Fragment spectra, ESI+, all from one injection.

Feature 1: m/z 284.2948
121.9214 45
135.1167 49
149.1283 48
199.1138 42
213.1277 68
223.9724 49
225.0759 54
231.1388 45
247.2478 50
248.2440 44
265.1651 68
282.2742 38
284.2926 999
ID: Tentative composition C18H38NO+. Elutes at 534 s.

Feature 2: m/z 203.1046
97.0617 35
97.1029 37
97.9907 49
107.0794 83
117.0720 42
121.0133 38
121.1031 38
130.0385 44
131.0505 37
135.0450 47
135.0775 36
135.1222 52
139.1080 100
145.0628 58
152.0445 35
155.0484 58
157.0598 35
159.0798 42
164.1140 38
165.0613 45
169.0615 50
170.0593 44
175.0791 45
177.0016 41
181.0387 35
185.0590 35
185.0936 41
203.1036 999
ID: The ion is C11H16NaO2+. Another ion of the same compound would help confirm this. Elutes at 194 s.

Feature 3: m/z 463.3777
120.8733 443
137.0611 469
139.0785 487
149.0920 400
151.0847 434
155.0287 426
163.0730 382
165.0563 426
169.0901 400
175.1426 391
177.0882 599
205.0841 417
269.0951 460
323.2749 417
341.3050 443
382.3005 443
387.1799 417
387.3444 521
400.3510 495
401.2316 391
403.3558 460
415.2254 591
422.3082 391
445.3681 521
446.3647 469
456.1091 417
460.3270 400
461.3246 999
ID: Tentative composition C29H51O4+. Much of the strong signal is not assigned to this ion. Elutes at 543 s.

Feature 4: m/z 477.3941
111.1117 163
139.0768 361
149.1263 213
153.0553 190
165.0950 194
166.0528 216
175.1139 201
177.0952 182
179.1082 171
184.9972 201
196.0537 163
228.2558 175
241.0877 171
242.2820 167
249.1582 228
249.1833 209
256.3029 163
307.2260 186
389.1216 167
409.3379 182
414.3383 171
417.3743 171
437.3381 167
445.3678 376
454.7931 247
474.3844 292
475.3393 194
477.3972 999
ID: Tentative composition C30H53O4+. Much of the strong signal is not assigned to this ion. Elutes at 592 s.

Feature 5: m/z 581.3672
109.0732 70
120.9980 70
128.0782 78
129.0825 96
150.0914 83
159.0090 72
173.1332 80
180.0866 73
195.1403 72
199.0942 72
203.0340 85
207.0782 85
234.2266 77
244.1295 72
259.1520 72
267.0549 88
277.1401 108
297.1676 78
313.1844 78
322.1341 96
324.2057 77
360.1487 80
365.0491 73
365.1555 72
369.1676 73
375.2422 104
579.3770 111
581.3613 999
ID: Tentative composition C30H54NaO9+. Another ion of the same compound would help confirm this. Elutes at 323 s.

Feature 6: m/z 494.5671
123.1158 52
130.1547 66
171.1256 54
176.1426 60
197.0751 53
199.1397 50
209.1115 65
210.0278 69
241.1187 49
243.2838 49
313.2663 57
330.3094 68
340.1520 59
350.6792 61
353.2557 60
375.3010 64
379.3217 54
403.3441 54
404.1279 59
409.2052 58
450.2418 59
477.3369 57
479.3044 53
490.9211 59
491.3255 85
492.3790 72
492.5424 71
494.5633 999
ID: Tentative composition C34H72N+. A better scan would help confirm this. Elutes at 552 s.

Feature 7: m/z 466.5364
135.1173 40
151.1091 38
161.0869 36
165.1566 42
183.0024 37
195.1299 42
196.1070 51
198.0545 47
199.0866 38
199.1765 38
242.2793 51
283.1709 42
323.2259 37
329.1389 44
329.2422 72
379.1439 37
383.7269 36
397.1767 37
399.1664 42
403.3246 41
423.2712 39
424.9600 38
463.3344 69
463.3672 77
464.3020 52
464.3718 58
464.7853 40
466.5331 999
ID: Tentative composition C32H68N+. A better scan would help confirm this. Elutes at 586 s.

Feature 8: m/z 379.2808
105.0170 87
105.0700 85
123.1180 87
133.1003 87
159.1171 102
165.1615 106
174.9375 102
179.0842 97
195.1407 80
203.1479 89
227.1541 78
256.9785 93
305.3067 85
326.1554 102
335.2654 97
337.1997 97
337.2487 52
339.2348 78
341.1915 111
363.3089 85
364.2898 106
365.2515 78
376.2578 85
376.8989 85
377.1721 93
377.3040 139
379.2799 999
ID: The ion is C21H40NaO4+. Another ion of the same compound would help confirm this. Elutes at 488 s.

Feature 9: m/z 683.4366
112.9738 51
117.0355 66
147.0817 67 C10H11O+
169.1185 61 C8H18NaO2+
189.0534 56
195.0968 95 C9H16NaO3+
242.0926 51
258.1246 54
258.1502 52
259.2258 55 C15H31O3+
262.0792 64
276.0578 77
277.0971 56
305.1721 53
315.1636 62 C12H27O9+
319.1548 67
327.1512 73
330.1387 55
335.1372 57
345.1646 56
375.1844 59
377.2343 59
397.2109 53 C17H33O10+
407.3141 52
679.3701 61
680.3557 61
681.3234 82
683.4320 999 C35H64NaO11+ (precursor)
ID: Tentative composition C35H64NaO11+. Another ion of the same compound would help confirm this. Confidence 0.70. Elutes at 369 s.

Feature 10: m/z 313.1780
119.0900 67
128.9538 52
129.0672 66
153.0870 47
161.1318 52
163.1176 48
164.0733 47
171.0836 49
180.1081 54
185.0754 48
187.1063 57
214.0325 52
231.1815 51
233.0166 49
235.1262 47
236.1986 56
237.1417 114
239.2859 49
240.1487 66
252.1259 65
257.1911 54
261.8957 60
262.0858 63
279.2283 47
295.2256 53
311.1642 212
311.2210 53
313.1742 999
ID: Tentative composition C18H26NaO3+. Another ion of the same compound would help confirm this. Elutes at 287 s.

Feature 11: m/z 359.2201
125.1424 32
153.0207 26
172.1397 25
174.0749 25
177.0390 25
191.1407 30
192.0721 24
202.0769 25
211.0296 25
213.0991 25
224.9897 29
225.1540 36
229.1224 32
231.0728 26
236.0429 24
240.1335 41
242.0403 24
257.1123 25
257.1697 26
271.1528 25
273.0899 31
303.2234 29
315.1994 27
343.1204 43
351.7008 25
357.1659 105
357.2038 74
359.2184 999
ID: Tentative composition C22H31O4+. A better scan would help confirm this. Elutes at 302 s.

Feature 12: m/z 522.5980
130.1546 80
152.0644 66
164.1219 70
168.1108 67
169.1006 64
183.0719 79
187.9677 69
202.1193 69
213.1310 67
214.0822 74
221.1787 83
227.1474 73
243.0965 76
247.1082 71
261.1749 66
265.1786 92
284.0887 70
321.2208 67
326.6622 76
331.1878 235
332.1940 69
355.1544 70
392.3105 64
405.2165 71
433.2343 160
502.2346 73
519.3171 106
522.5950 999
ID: Tentative composition C36H76N+. A better scan would help confirm this. Elutes at 501 s.

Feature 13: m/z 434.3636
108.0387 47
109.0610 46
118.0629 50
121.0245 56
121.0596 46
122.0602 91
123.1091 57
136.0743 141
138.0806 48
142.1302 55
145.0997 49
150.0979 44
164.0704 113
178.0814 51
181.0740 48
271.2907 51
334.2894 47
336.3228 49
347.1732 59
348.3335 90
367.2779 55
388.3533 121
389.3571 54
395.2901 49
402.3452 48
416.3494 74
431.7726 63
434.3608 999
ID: Tentative composition C27H48NO3+. Elutes at 561 s.

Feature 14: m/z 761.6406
262.1766 400 C14H25NNaO2+
263.1792 90
374.3036 40
391.2433 134
392.3116 999
393.3154 240
394.3165 94
ID: Tentative composition C44H86N2NaO6+. A better scan would help confirm this. Confidence 0.78. Elutes at 446 s.

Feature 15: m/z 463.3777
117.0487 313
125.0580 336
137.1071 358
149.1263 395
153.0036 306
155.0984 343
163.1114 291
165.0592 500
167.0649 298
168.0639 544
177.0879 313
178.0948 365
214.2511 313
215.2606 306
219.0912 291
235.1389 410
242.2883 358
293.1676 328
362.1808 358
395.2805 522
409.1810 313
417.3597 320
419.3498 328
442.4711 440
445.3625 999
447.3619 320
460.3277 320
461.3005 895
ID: Tentative composition C29H51O4+. A better scan would help confirm this. Much of the strong signal is not assigned to this ion. Elutes at 539 s.

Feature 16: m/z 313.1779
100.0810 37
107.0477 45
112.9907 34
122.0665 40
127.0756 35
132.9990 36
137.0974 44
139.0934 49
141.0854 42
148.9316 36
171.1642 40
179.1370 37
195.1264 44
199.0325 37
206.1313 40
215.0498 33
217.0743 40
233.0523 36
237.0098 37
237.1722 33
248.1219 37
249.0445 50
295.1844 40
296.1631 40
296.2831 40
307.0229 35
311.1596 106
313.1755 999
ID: Tentative composition C18H26NaO3+. Another ion of the same compound would help confirm this. Elutes at 286 s.

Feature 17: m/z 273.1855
117.0686 300 C9H9+
129.0689 220 C10H9+
133.0635 80 C9H9O+
141.0707 90 C11H9+
143.0851 200 C11H11+
144.0880 78
147.0789 76 C10H11O+
147.1157 93 C11H15+
155.0830 132
157.0997 127 C12H13+
159.1168 127 C12H15+
163.0731 246
167.0840 92
171.1151 148 C13H15+
173.1292 77
185.0936 185
189.1250 222 C13H17O+ loss of C5H8O
199.1118 167 C14H15O+ loss of C4H10O
203.1050 140 C13H15O2+ loss of C5H10
211.1493 76 C16H19+ loss of C2H6O2
213.1612 117 C16H21+ loss of C2H4O2
217.1192 107
227.1779 83 C17H23+ loss of CH2O2
237.1620 174 C18H21+ loss of 2 H2O
245.1884 120 C17H25O+ loss of CO
255.1742 192 C18H23O+ loss of H2O
271.1655 83
273.1832 999 C18H25O2+ (precursor)
ID: Tentative composition C18H25O2+. Confidence 0.87. Elutes at 244 s.

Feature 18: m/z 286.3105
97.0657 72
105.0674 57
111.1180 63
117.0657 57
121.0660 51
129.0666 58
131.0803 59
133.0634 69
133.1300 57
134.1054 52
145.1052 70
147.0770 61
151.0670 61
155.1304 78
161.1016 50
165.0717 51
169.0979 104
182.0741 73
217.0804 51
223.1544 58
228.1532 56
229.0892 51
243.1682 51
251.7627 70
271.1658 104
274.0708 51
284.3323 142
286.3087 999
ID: Tentative composition C18H40NO+. A better scan would help confirm this. Elutes at 411 s.

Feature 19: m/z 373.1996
91.0573 18
119.0528 16
137.0694 16
145.1042 15
146.0744 16
165.1287 17 C11H17O+
175.0713 27 C9H12NaO2+
178.0692 15
187.0707 18 C10H12NaO2+
193.0916 16
235.1199 17
237.1270 19
295.1640 35 C18H24NaO2+ loss of C2H6O3
297.1881 18 C20H25O2+ loss of H5NaO3
311.1327 34
311.2080 16
313.1762 248 C18H26NaO3+ loss of C2H4O2
314.1757 62
317.1133 16
329.1450 35
339.1790 17
341.2127 16
344.6773 17
353.1686 16
355.2663 17
371.1840 53
371.2197 30
373.1982 999 C20H30NaO5+ (precursor)
ID: Tentative composition C20H30NaO5+. Confidence 0.84. Elutes at 247 s.

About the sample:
Organism: Cyanobacteria
MS platform: maXis
Preparation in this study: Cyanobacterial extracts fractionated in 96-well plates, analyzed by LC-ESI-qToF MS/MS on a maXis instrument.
This injection: method: LC-ESI-qToF MS/MS, maXis
Title: Cyanobacteria
